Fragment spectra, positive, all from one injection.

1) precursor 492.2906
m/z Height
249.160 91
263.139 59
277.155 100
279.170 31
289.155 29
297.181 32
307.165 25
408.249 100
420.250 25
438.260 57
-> Losses from the precursor: 3 H2O to 438.260. No formula scored well. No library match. tR 138 s.

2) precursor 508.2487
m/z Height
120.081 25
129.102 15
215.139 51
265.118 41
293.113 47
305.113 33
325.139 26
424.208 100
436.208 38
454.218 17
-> Losses from the precursor: 3 H2O to 454.218. Low-mass fragments fit 129.102 C6H13N2O+, 120.081 C8H10N+. Often a marker: 120.081 (phenylalanine immonium); isomers are possible. No formula scored well. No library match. tR 126 s.

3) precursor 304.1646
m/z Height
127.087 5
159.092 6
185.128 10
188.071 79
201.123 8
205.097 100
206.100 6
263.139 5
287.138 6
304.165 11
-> Main product ions: 205.097 C11H13N2O2+, 201.123 C9H17N2O3+, 188.071 C11H10NO2+, 185.128 C9H17N2O2+. [M+H]+ of C16H21N3O3; a weak lead is Val-trp, CC(C)C(N)C(=O)NC(Cc1c[nH]c2ccccc12)C(=O)O or something close to it. tR 128 s.
Possible structures for C16H21N3O3 [M+H]+ (probability): Val-trp, CC(C)C(N)C(=O)NC(Cc1c[nH]c2ccccc12)C(=O)O: 0.60; 2-(2-aminopentanoylamino)-3-(1H-indol-3-yl)propanoic acid, CCCC(N)C(=O)NC(Cc1c[nH]c2ccccc12)C(=O)O: 0.05; NCCCCC(=O)NC(Cc1c[nH]c2ccccc12)C(=O)O (in silico): 0.03; something else: 0.32

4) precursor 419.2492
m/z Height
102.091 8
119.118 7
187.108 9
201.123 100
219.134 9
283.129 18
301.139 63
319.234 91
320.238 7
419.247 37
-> Fragments: 319.234 C14H31N4O4+, 301.139 C13H21N2O6+, 201.123 C9H17N2O3+. [M+H]+ of C18H34N4O7; best candidate, uncertain: bisucaberin B, NCCCCCN(O)C(=O)CCC(=O)NCCCCCN(O)C(=O)CCC(=O)O. Class: Fatty Acyls. tR 97 s.
Possible structures for C18H34N4O7 [M+H]+ (probability): bisucaberin B, NCCCCCN(O)C(=O)CCC(=O)NCCCCCN(O)C(=O)CCC(=O)O: 0.59; something else: 0.41

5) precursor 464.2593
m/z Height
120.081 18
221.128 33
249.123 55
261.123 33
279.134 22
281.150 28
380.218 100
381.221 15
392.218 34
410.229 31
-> Losses from the precursor: 3 H2O to 410.229. Low-mass fragments fit 120.081 C8H10N+. Often a marker: 120.081 (phenylalanine immonium); isomers are possible. No formula scored well. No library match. tR 124 s.

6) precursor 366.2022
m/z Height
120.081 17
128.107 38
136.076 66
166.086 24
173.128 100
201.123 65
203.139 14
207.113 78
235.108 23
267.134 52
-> [M+H]+ of C18H27N3O5; a weak lead is Val-Thr-Phe, CC(C)C(N)C(=O)NC(C(=O)NC(Cc1ccccc1)C(=O)O)C(C)O or something close to it. Class: Polypeptides. A better scan would help confirm this. tR 142 s.
Possible structures for C18H27N3O5 [M+H]+ (probability): Val-Thr-Phe, CC(C)C(N)C(=O)NC(C(=O)NC(Cc1ccccc1)C(=O)O)C(C)O: 0.36; something else: 0.64

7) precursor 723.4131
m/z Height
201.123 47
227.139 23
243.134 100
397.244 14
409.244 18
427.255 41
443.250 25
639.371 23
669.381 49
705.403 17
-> Losses from the precursor: H2O to 705.403, 3 H2O to 669.381. Assigned ions: 669.381 C31H53N6O10+, 427.255 C20H35N4O6+, 243.134 C11H19N2O4+, 201.123 C9H17N2O3+. [M+H]+ of C31H58N6O13; a weak lead is CC(=O)N(O)CCCCCNC(=O)CCC(=O)N(O)CCCCCNC(=O)CCC(=O)N(O)CCCCCNCC1(O)OC(CO)C(O)C1O or something close to it. Class: Organooxygen compounds. tR 133 s.
Possible structures for C31H58N6O13 [M+H]+ (probability): CC(=O)N(O)CCCCCNC(=O)CCC(=O)N(O)CCCCCNC(=O)CCC(=O)N(O)CCCCCNCC1(O)OC(CO)C(O)C1O: 0.39; something else: 0.61

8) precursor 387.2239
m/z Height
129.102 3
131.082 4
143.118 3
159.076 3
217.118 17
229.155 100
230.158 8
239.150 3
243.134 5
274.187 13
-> Peaks explained: 243.134 C11H19N2O4+, 229.155 C11H21N2O3+, 217.118 C9H17N2O4+. Likely formula C17H30N4O6 ([M+H]+, ion C17H31N4O6+). tR 99 s.

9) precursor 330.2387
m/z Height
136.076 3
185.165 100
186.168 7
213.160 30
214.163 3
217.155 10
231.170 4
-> Assigned ions: 231.170 C11H23N2O3+, 217.155 C10H21N2O3+, 213.160 C11H21N2O2+, 185.165 C10H21N2O+. [M+H]+ of C16H31N3O4; a weak lead is Ile-Val-Val, CCC(C)C(N)C(=O)NC(C(=O)NC(C(=O)O)C(C)C)C(C)C or something close to it. Class: Polypeptides. tR 129 s.
Possible structures for C16H31N3O4 [M+H]+ (probability): Ile-Val-Val, CCC(C)C(N)C(=O)NC(C(=O)NC(C(=O)O)C(C)C)C(C)C: 0.20; Leu-Val-Val, CC(C)CC(N)C(=O)NC(C(=O)NC(C(=O)O)C(C)C)C(C)C: 0.19; Val-Leu-Val, CC(C)CC(NC(=O)C(N)C(C)C)C(=O)NC(C(=O)O)C(C)C: 0.03; something else: 0.58

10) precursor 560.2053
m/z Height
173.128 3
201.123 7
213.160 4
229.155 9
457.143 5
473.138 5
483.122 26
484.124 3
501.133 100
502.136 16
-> Losses from the precursor: C3H9N to 501.133. Ranked ion formulas (unconfirmed): C27H34N3O8S+, score 0.12. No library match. tR 125 s.

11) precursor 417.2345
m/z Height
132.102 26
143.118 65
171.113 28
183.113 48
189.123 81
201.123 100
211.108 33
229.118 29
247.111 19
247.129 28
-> Best ion formula, uncertain: C18H33N4O7+. tR 132 s.

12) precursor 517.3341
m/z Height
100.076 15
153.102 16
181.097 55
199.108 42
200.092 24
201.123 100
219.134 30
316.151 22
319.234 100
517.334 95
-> Main product ions: 319.234 C14H31N4O4+, 201.123 C9H17N2O3+, 199.108 C9H15N2O3+, 181.097 C9H13N2O2+. [M+H]+ of C23H44N6O7; a weak lead is abloxime / IC202C, NCCCCCN(O)C(=O)CCC(=O)NCCCCCN(O)C(=O)CCC(=O)NCCCCC=NO or something close to it. tR 129 s.

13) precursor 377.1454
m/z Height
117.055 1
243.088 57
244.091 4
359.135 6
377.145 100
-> Main product ions: 359.135 C17H19N4O5+, 243.088 C12H11N4O2+. Likely Riboflavin, Cc1cc2nc3c(=O)[nH]c(=O)nc-3n(CC(O)C(O)C(O)CO)c2cc1C (C17H20N4O6, [M+H]+). Class: Pteridines and derivatives. tR 137 s.
Possible structures for C17H20N4O6 [M+H]+ (probability): Riboflavin, Cc1cc2nc3c(=O)[nH]c(=O)nc-3n(CC(O)C(O)C(O)CO)c2cc1C: 0.90; something else: 0.10

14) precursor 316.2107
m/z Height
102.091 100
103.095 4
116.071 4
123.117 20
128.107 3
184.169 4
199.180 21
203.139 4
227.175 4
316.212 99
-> Fragment formulas: 123.117 C9H15+, 102.091 C5H12NO+. Likely formula C16H29NO5 ([M+H]+, ion C16H30NO5+). tR 108 s.
Possible structures for C16H29NO5 [M+H]+ (probability): COC(=O)CCC(=O)OCCN1C(C)(C)CC(O)CC1(C)C: 0.11; CC1(C)CC(OC(=O)CCCC(=O)O)CC(C)(C)N1CCO (in silico): 0.03; COC(=O)CCC(=O)OC1CC(C)(C)N(CCO)C(C)(C)C1 (in silico): 0.03; something else: 0.83

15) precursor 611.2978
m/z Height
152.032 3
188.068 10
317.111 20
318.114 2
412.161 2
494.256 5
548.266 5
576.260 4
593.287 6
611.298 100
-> Losses from the precursor: H2O to 593.287, H2O + NH3 to 576.260. No formula scored well. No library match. tR 96 s.

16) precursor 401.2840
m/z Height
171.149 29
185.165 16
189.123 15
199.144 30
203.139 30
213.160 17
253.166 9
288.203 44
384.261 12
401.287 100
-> Low-mass fragments fit 171.149 C9H19N2O+. No formula scored well. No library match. tR 127 s.

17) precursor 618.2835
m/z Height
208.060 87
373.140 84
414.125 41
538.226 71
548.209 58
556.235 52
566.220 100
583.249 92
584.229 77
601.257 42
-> Losses from the precursor: NH3 to 601.257. Fragments: 601.257 C23H37N8O11+, 556.235 C22H34N7O10+, 538.226 C22H32N7O9+, 208.060 C10H10NO4+. Best ion formula, uncertain: C23H40N9O11+. tR 95 s.

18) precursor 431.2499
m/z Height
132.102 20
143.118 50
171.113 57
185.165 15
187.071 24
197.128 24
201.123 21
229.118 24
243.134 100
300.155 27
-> Fragment formulas: 300.155 C13H22N3O5+, 243.134 C11H19N2O4+, 171.113 C8H15N2O2+, 143.118 C7H15N2O+. Likely formula C19H34N4O7 ([M+H]+, ion C19H35N4O7+). tR 140 s.

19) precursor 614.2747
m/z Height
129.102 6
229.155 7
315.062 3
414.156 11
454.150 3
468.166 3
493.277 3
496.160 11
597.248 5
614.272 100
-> Losses from the precursor: NH3 to 597.248. Low-mass fragments fit 129.102 C6H13N2O+. No formula scored well. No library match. tR 137 s.

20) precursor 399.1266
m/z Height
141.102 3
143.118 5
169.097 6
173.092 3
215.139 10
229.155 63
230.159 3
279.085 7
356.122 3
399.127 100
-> Ion formula C17H20N4NaO6+; adduct and structure open. Another ion of the same compound would help confirm this. tR 137 s.

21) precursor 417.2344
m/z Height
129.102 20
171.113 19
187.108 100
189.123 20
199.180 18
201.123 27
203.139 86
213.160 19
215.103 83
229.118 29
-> Main product ions: 215.103 C9H15N2O4+, 203.139 C9H19N2O3+, 187.108 C8H15N2O3+. Likely formula C18H32N4O7 ([M+H]+, ion C18H33N4O7+). tR 105 s.

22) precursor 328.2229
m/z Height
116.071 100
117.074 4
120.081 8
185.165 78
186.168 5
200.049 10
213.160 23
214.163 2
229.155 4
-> Main product ions: 185.165 C10H21N2O+, 116.071 C5H10NO2+. [M+H]+ of C16H29N3O4; a weak lead is Ile-Val-Pro, CCC(C)C(N)C(=O)NC(C(=O)N1CCCC1C(=O)O)C(C)C or something close to it. Class: Carboxylic acids and derivatives. tR 110 s.
Possible structures for C16H29N3O4 [M+H]+ (probability): Val-Leu-Pro, CC(C)CC(NC(=O)C(N)C(C)C)C(=O)N1CCCC1C(=O)O: 0.11; Val-Ile-Pro, CCC(C)C(NC(=O)C(N)C(C)C)C(=O)N1CCCC1C(=O)O: 0.10; Ile-Val-Pro, CCC(C)C(N)C(=O)NC(C(=O)N1CCCC1C(=O)O)C(C)C: 0.05; something else: 0.74

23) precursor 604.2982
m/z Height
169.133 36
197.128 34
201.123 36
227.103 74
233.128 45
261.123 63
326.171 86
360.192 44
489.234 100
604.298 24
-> [M+H]+ of C29H41N5O9; probably beta-casochemotide-1, CC(C)C(NC(=O)C1CCCN1C(=O)C(N)Cc1ccc(O)cc1)C(=O)NC(CCC(=O)O)C(=O)N1CCCC1C(=O)O or a near isomer. tR 138 s.
Possible structures for C29H41N5O9 [M+H]+ (probability): beta-casochemotide-1, CC(C)C(NC(=O)C1CCCN1C(=O)C(N)Cc1ccc(O)cc1)C(=O)NC(CCC(=O)O)C(=O)N1CCCC1C(=O)O: 0.71; something else: 0.29

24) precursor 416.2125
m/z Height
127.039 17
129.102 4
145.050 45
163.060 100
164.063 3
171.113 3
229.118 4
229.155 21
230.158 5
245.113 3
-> Low-mass fragments fit 163.060 C6H11O5+, 145.050 C6H9O4+, 127.039 C6H7O3+. Often a marker: 163.060 (hexose oxonium); isomers are possible. No formula scored well. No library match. tR 100 s.

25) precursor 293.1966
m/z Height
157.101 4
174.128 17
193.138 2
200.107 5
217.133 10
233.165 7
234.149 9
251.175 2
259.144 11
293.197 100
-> Fragment formulas: 234.149 C14H20NO2+, 233.165 C14H21N2O+, 217.133 C13H17N2O+, 200.107 C13H14NO+, 174.128 C12H16N+, 157.101 C12H13+. Best ion formula, uncertain: C15H25N4O2+. tR 120 s.

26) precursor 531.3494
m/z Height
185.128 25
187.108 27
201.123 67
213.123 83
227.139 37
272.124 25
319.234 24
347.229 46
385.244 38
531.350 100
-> Likely formula C24H46N6O7 ([M+H]+, ion C24H47N6O7+). A better scan would help confirm this. tR 116 s.

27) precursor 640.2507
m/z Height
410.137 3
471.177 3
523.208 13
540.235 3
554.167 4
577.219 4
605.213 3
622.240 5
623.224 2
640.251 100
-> Losses from the precursor: NH3 to 623.224, H2O to 622.240, H2O + NH3 to 605.213. Ranked ion formulas (unconfirmed): C33H42N3O6S2+, score 0.53. If right, neutral C33H41N3O6S2, [M+H]+. If C33H42N3O6S2+: peaks explained: 622.240 C33H40N3O5S2+, 577.219 C32H37N2O4S2+, 554.167 C29H32NO6S2+, 523.208 C29H35N2O3S2+. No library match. tR 120 s.

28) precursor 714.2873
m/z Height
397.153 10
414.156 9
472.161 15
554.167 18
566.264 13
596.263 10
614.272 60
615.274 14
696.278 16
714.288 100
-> Losses from the precursor: H2O to 696.278. No formula scored well. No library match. tR 139 s.

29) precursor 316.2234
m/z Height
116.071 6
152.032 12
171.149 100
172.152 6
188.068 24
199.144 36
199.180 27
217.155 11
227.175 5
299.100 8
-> Likely formula C15H29N3O4 ([M+H]+, ion C15H30N3O4+). A better scan would help confirm this. tR 98 s.

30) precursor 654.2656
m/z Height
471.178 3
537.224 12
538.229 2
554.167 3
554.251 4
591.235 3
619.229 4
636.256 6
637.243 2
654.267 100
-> Losses from the precursor: H2O to 636.256, H2O + NH3 to 619.229. No formula scored well. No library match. tR 136 s.

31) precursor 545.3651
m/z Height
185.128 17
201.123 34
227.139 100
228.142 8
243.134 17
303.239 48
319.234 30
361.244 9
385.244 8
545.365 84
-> Main product ions: 303.239 C14H31N4O3+, 227.139 C11H19N2O3+. [M+H]+ of C25H48N6O7; a weak lead is CC(=O)N(O)CCCCCNC(=O)CCC(=O)NCCCCCNC(=O)CCC(=O)N(O)CCCCCN or something close to it. Class: Fatty Acyls. tR 128 s.
Possible structures for C25H48N6O7 [M+H]+ (probability): CC(=O)N(O)CCCCCNC(=O)CCC(=O)N(O)CCCCCNC(=O)CCC(=O)NCCCCCN: 0.15; CC(=O)NCCCCCNC(=O)CCC(=O)N(O)CCCCCNC(=O)CCC(=O)N(O)CCCCCN: 0.08; CC(=O)N(O)CCCCCNC(=O)CCC(=O)NCCCCCNC(=O)CCC(=O)N(O)CCCCCN: 0.05; something else: 0.72

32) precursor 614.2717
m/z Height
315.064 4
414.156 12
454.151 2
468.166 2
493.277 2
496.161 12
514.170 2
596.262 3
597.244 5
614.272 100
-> Losses from the precursor: NH3 to 597.244, H2O to 596.262. No formula scored well. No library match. tR 115 s.

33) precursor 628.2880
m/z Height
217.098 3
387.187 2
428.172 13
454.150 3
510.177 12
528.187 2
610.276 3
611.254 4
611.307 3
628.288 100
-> Losses from the precursor: H2O to 610.276. No formula scored well. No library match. tR 104 s.

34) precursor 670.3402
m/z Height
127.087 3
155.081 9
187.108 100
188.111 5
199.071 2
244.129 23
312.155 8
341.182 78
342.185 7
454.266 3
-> Low-mass fragments fit 155.081 C7H11N2O2+. Ranked ion formulas (unconfirmed): C29H48N7O11+, score 0.15. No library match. tR 143 s.

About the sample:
Instrument: Q Exactive
Method: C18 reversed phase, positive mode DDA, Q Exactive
Run type: pooled QC
Data set: 100 actinobacteria strains in ISP-2 media
MassIVE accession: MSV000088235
